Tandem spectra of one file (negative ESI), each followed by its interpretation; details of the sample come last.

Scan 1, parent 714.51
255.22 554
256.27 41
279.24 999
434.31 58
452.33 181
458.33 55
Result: Tentative composition C39H73NO8P-. This spectrum alone may not be enough to confirm it.

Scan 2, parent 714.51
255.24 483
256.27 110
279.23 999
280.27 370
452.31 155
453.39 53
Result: Tentative composition C39H73NO8P-. This spectrum alone may not be enough to confirm it.

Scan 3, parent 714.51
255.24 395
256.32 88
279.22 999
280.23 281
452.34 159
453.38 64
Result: Tentative composition C39H73NO8P-. This spectrum alone may not be enough to confirm it.

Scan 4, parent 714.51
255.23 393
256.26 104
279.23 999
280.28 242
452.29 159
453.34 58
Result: Tentative composition C39H73NO8P-. This spectrum alone may not be enough to confirm it.

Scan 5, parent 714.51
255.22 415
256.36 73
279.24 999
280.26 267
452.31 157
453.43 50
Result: Tentative composition C39H73NO8P-. This spectrum alone may not be enough to confirm it.

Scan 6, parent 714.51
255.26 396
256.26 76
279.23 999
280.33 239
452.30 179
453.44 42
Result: Tentative composition C39H73NO8P-. This spectrum alone may not be enough to confirm it.

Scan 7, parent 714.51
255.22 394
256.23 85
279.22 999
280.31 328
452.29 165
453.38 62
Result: Tentative composition C39H73NO8P-. This spectrum alone may not be enough to confirm it.

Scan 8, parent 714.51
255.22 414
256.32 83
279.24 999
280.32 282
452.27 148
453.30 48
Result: Tentative composition C39H73NO8P-. This spectrum alone may not be enough to confirm it.

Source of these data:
Mass spectrometer: LTQ-FT
